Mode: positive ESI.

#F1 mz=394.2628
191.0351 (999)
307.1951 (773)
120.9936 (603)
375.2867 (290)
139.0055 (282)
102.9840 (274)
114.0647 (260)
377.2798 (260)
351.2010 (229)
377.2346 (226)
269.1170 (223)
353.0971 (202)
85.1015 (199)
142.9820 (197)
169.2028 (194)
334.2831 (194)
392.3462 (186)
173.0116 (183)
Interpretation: Best ion formula, uncertain: C19H40NO5S+. This ion alone may not settle the call. tR 413 s.

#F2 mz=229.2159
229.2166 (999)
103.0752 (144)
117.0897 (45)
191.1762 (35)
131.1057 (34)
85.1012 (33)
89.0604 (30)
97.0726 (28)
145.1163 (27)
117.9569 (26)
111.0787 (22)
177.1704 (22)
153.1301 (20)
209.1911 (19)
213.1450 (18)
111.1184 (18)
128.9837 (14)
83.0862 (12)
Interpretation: Likely formula C14H28O2 ([M+H]+, ion C14H29O2+). tR 414 s.

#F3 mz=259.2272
91.0384 (999) <C3H7O3+ loss of C12H24>
113.1339 (141)
169.1930 (137)
167.0686 (94)
177.1648 (83) <C13H21+ loss of C2H10O3>
170.1814 (81)
99.1169 (75) <C7H15+ loss of C8H16O3>
109.0514 (74)
85.0978 (72)
Interpretation: Likely formula C15H30O3 ([M+H]+, ion C15H31O3+). A better scan would help confirm this. Estimated probability 0.89. tR 414 s.
Structure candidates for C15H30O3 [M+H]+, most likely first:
dodecyl 2-hydroxypropanoate, CCCCCCCCCCCCOC(=O)C(C)O, p=41%
dodecyl 3-hydroxypropanoate, CCCCCCCCCCCCOC(=O)CCO, p=4%
2R-hydroxy-pentadecanoic acid, CCCCCCCCCCCCCC(O)C(=O)O, p=3%
none of these, p=52%

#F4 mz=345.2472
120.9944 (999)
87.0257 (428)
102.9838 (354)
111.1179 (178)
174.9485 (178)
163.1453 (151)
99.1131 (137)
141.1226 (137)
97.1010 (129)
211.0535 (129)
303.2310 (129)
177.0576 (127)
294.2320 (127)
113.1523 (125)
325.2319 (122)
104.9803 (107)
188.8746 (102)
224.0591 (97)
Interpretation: Small ions: 111.1179 C8H15+, 97.1010 C7H13+. Candidate ion formulas, none certain: C19H37O3S+ (score 0.14, explains 45%). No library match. tR 420 s.

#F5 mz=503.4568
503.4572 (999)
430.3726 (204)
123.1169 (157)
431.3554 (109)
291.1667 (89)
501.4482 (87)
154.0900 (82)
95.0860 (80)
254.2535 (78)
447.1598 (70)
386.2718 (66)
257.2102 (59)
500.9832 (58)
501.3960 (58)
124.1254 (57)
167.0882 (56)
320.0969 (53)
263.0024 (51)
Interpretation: Small ions: 123.1169 C9H15+, 95.0860 C7H11+. No formula scored well. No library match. tR 421 s.

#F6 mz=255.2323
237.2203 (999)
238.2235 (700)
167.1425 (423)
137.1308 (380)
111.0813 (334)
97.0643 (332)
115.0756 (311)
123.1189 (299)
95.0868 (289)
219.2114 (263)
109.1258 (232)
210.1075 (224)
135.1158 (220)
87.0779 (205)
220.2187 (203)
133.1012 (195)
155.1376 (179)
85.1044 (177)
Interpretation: The ion is C16H31O2+. tR 423 s.

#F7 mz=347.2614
105.0002 (999) <C3H5O2S+>
123.0121 (453) <C3H7O3S+>
291.1985 (412) <C15H31O3S+ loss of C4H8>
159.0474 (235) <C7H11O2S+ loss of C12H28O>
292.2023 (207)
345.2787 (194)
177.0580 (185) <C7H13O3S+ loss of C12H26>
345.2440 (180)
328.2067 (87)
329.2635 (75)
197.9466 (69)
175.1115 (68)
190.1758 (68)
107.0189 (58)
106.0037 (57)
109.0629 (55)
125.0095 (53)
273.1947 (52)
Interpretation: Best ion formula, uncertain: C19H39O3S+. Estimated probability 0.54. tR 424 s.
Structure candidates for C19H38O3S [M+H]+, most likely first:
dodecyl 3-(2-hydroxybutylsulfanyl)propanoate, CCCCCCCCCCCCOC(=O)CCSCC(O)CC, p=10%
none of these, p=90%

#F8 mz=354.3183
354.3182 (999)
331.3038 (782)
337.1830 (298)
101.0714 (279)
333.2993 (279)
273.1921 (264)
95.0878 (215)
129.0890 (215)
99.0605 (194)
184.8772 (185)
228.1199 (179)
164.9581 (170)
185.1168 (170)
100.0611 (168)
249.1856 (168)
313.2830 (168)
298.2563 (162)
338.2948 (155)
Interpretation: Neutral losses: C4H8 to 298.2563. Small ions: 101.0714 C4H9N2O+. No formula scored well. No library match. tR 424 s.

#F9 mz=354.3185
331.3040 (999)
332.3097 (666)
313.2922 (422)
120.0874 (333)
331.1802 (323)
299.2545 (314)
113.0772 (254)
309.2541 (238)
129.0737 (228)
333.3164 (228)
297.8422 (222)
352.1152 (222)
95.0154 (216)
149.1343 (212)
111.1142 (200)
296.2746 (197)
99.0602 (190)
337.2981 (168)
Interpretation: No formula scored well. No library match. tR 426 s.

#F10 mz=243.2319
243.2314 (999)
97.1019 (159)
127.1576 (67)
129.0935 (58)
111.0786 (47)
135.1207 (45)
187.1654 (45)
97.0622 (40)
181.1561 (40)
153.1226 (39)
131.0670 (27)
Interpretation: Best ion formula, uncertain: C15H31O2+. tR 428 s.

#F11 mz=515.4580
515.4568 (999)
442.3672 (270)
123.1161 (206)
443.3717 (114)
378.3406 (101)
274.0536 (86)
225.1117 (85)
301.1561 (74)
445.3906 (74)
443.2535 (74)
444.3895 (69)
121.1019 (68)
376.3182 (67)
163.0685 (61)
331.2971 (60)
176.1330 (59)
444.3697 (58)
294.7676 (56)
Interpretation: Small ions: 123.1161 C9H15+, 121.1019 C9H13+. No formula scored well. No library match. tR 428 s.

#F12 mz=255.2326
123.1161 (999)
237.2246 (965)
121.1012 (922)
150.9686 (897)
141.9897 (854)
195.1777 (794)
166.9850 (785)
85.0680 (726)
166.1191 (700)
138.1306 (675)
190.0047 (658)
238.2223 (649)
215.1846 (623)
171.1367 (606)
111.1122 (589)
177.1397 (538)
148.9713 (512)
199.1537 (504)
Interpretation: Tentatively the lipid FA 16:1 (C16H30O2, [M+H]+). Much of the strong signal is not assigned to this ion. tR 430 s.

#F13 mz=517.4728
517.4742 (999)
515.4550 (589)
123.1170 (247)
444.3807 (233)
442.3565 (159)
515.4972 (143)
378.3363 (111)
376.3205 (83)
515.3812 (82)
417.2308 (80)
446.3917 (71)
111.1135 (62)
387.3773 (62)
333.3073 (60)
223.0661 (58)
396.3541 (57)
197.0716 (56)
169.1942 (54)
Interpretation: Candidate ion formulas, none certain: C33H61N2O2+ (score 0.83, explains 48%). The first would be C33H60N2O2 as [M+H]+. Assuming C33H61N2O2+: fragments: 444.3807 C29H50NO2+, 378.3363 C24H44NO2+, 376.3205 C24H42NO2+, 169.1942 C12H25+, 123.1170 C9H15+. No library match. tR 433 s.

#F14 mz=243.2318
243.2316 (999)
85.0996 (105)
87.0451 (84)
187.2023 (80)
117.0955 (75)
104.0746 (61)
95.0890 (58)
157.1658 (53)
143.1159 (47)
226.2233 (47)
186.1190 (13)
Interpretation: Best ion formula, uncertain: C15H31O2+. tR 435 s.

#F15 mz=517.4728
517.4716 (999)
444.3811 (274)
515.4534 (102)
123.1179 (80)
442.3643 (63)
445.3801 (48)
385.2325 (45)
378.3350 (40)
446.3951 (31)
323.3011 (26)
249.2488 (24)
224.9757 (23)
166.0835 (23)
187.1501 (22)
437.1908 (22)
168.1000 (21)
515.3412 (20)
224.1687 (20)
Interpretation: Candidate ion formulas, none certain: C33H61N2O2+ (score 0.17, explains 32%). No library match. tR 436 s.

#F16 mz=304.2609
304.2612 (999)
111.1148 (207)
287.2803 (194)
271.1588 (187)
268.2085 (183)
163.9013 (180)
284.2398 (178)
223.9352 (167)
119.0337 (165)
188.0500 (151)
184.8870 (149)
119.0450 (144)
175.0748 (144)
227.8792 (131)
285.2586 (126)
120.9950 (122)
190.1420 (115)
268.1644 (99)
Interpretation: The ion is C18H35NNaO+. This ion alone may not settle the call. Much of the strong signal is not assigned to this ion. tR 436 s.

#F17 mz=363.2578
120.9956 (999) <C3H5O3S+>
307.1946 (628) <C15H31O4S+ loss of C4H8>
102.9843 (211) <C3H3O2S+>
139.0066 (186) <C3H7O4S+>
308.1945 (157)
289.1782 (90)
175.0386 (75)
167.1788 (74) <C12H23+ loss of C7H16O4S>
195.0670 (73)
217.1643 (63)
169.1934 (62)
179.0027 (53)
133.0988 (51)
305.2429 (47)
307.2520 (47)
102.9665 (44)
177.0668 (44)
344.2724 (44)
Interpretation: Likely formula C19H38O4S ([M+H]+, ion C19H39O4S+). Estimated probability 0.83. tR 436 s.

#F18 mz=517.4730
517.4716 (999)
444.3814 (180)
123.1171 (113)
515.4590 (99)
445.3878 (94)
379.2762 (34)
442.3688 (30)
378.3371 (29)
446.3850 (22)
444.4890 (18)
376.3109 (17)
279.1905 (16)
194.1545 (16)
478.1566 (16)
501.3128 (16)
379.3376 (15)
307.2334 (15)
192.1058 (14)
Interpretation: Small ions: 123.1171 C9H15+. Candidate ion formulas, none certain: C33H61N2O2+ (score 0.39, explains 43%). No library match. tR 437 s.

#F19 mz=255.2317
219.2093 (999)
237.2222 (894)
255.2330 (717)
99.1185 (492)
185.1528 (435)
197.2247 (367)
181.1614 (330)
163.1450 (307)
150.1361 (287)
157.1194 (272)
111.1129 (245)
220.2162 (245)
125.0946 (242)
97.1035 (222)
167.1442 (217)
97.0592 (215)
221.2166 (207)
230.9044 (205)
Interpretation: Likely formula C16H30O2 ([M+H]+, ion C16H31O2+). Much of the strong signal is not assigned to this ion. tR 437 s.

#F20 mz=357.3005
265.2541 (999) <C18H33O+ loss of C3H8O3>
339.2895 (655) <C21H39O3+ loss of H2O>
357.3001 (495) <C21H41O4+ precursor>
247.2391 (344)
340.2939 (327)
135.1204 (227)
266.2534 (225)
95.0832 (223)
109.0987 (223)
355.3226 (173)
121.1004 (160) <C9H13+>
332.3005 (109)
239.0852 (108)
98.0371 (104)
93.0701 (101) <C7H9+>
110.1022 (98)
341.2722 (94)
85.1010 (88) <C6H13+>
Interpretation: Likely formula C21H40O4 ([M+H]+, ion C21H41O4+). Estimated probability 0.83. tR 437 s.

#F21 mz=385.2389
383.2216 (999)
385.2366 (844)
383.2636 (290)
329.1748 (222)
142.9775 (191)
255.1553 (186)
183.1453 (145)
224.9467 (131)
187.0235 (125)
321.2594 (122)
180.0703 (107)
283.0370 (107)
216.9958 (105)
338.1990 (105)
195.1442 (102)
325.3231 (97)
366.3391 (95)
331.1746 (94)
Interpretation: Best ion formula, uncertain: C24H33O4+. A better scan would help confirm this. tR 438 s.

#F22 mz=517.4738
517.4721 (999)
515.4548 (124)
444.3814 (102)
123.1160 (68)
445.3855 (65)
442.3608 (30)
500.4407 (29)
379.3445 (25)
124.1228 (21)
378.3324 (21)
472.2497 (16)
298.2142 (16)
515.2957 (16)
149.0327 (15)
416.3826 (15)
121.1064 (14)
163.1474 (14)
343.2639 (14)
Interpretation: Small ions: 163.1474 C12H19+, 123.1160 C9H15+. Candidate ion formulas, none certain: C33H61N2O2+ (score 0.22, explains 36%). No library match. tR 439 s.

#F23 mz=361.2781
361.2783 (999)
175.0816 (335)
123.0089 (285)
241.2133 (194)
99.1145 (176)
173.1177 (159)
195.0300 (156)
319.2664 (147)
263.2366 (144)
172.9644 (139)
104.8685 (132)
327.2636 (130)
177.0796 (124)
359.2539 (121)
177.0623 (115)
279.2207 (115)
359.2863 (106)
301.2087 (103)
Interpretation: Neutral losses: C2H2O to 319.2664. Small ions: 173.1177 C9H17O3+. No formula scored well. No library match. tR 441 s.

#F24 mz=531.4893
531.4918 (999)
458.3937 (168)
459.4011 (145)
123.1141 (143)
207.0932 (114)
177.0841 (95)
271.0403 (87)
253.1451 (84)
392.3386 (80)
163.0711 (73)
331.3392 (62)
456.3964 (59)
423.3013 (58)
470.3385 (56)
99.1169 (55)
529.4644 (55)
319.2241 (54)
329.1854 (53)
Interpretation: Best ion formula, uncertain: C34H63N2O2+. A better scan would help confirm this. tR 444 s.

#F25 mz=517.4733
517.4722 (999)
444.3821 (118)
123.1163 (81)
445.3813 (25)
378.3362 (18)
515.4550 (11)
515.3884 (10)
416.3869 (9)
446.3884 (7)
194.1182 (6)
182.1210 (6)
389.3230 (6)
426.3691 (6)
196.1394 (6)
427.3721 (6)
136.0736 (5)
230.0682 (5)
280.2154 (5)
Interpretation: Candidate ion formulas, none certain: C33H61N2O2+ (score 0.84, explains 66%). The first would be C33H60N2O2 as [M+H]+. Assuming C33H61N2O2+: fragments: 445.3813 C28H49N2O2+, 444.3821 C29H50NO2+, 416.3869 C28H50NO+, 378.3362 C24H44NO2+, 194.1182 C11H16NO2+, 123.1163 C9H15+. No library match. tR 446 s.

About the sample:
Organism or sample type: Homo sapiens
MS platform: maXis
Preparation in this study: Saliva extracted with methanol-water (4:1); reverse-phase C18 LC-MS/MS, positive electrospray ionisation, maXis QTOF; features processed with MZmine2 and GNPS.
This injection: clinical group: healthy, caries free; method: C18 reverse phase, ESI positive, maXis; extract: methanol-water (4:1); dentition stage: Mixed; material: saliva
Title: Children Saliva
Keywords: Saliva Childhood Caries Health
MassIVE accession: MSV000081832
